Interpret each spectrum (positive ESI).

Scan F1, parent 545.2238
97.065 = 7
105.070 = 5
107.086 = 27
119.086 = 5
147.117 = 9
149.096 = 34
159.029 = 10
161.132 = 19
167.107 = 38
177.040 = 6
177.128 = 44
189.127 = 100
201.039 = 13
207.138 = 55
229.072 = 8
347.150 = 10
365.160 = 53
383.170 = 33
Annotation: Tentative composition C25H37O13+. Confidence 0.76. Retention time: 246 s.
Peak assignments: 97.065: C6H9O+; 105.070: C8H9+; 107.086: C8H11+; 119.086: C9H11+; 147.117: C11H15+; 149.096: C10H13O+; 159.029: C6H7O5+; 161.132: C12H17+; 167.107: C10H15O2+; 177.040: C6H9O6+; 177.128: C12H17O+; 189.127: C13H17O+; 201.039: C8H9O6+; 207.138: C13H19O2+; 229.072: C10H13O6+; 347.150: C19H23O6+; 365.160: C19H25O7+; 383.170: C19H27O8+

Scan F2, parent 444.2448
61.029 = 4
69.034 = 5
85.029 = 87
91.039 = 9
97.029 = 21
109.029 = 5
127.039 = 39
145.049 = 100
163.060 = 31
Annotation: Tentatively CCCCCCOC1OC(COC2OC(CO)C(O)C(O)C2O)C(O)C(O)C1O or a related isomer (C18H34O11, [M+NH4]+). Class: Fatty Acyls. Confidence 0.51. Retention time: 258 s.
Peak assignments: 69.034: C4H5O+; 85.029: C4H5O2+; 91.039: C3H7O3+; 97.029: C5H5O2+; 109.029: C6H5O2+; 127.039: C6H7O3+; 145.049: C6H9O4+; 163.060: C6H11O5+
Ranked candidates for C18H34O11 [M+NH4]+: CCCCCCOC1OC(CO)C(OC2OC(CO)C(O)C(O)C2O)C(O)C1O (0.25); CCCCCCOC1OC(COC2OC(CO)C(O)C(O)C2O)C(O)C(O)C1O (0.04); something else (0.71)

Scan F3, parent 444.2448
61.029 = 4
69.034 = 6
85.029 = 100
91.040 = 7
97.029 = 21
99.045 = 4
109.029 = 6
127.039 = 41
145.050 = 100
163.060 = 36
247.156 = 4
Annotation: Tentatively CCCCCCOC1OC(COC2OC(CO)C(O)C(O)C2O)C(O)C(O)C1O or a related isomer (C18H34O11, [M+NH4]+). Confidence 0.51. Retention time: 260 s.
Peak assignments: 61.029: C2H5O2+; 69.034: C4H5O+; 85.029: C4H5O2+; 91.040: C3H7O3+; 97.029: C5H5O2+; 109.029: C6H5O2+; 127.039: C6H7O3+; 145.050: C6H9O4+; 163.060: C6H11O5+
Ranked candidates for C18H34O11 [M+NH4]+: CCCCCCOC1OC(CO)C(OC2OC(CO)C(O)C(O)C2O)C(O)C1O (0.25); CCCCCCOC1OC(COC2OC(CO)C(O)C(O)C2O)C(O)C(O)C1O (0.04); something else (0.71)

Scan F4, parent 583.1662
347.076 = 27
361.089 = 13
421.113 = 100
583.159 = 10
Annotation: Likely formula C26H30O15 ([M+H]+, ion C26H31O15+). A better scan would help confirm this. Confidence 0.72. Retention time: 261 s.
Peak assignments: 347.076: C17H15O8+; 421.113: C20H21O10+

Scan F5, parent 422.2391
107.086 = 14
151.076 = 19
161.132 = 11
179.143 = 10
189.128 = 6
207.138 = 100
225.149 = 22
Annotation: Likely formula C19H32O9 ([M+NH4]+, ion C19H36NO9+). A better scan would help confirm this. Confidence 0.91. Retention time: 261 s.
Peak assignments: 107.086: C8H11+; 151.076: C9H11O2+; 161.132: C12H17+; 179.143: C12H19O+; 189.128: C13H17O+; 207.138: C13H19O2+; 225.149: C13H21O3+

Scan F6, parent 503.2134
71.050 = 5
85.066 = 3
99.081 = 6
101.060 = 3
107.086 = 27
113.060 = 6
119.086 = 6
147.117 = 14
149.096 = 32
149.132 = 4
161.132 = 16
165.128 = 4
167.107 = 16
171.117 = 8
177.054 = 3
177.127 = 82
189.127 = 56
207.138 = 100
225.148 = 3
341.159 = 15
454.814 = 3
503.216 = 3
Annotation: Tentative composition C23H35O12+. Confidence 0.90. Retention time: 264 s.
Peak assignments: 71.050: C4H7O+; 99.081: C6H11O+; 107.086: C8H11+; 113.060: C6H9O2+; 119.086: C9H11+; 147.117: C11H15+; 149.096: C10H13O+; 149.132: C11H17+; 161.132: C12H17+; 165.128: C11H17O+; 167.107: C10H15O2+; 171.117: C13H15+; 177.127: C12H17O+; 189.127: C13H17O+; 207.138: C13H19O2+; 341.159: C17H25O7+; 503.216: C23H35O12+ precursor

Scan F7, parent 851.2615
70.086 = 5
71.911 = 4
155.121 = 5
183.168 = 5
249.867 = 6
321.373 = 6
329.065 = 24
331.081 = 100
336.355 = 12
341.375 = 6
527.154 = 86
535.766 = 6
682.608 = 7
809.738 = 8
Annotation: Likely formula C39H46O21 ([M+H]+, ion C39H47O21+). Class: Flavonoids. A better scan would help confirm this. Confidence 0.84. Retention time: 264 s.
Peak assignments: 329.065: C17H13O7+; 331.081: C17H15O7+; 527.154: C27H27O11+

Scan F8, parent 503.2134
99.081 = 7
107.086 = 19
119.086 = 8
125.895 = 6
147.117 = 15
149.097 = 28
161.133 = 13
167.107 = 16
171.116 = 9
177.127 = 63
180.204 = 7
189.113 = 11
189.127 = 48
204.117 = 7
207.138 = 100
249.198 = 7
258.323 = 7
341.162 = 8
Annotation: Tentative composition C23H35O12+. Confidence 0.90. Retention time: 265 s.
Peak assignments: 99.081: C6H11O+; 107.086: C8H11+; 119.086: C9H11+; 147.117: C11H15+; 149.097: C10H13O+; 161.133: C12H17+; 167.107: C10H15O2+; 171.116: C13H15+; 177.127: C12H17O+; 189.113: C9H17O4+; 189.127: C13H17O+; 207.138: C13H19O2+

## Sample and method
Sample origin: Hechtia texensis
Acquired on: Orbitrap Fusion
This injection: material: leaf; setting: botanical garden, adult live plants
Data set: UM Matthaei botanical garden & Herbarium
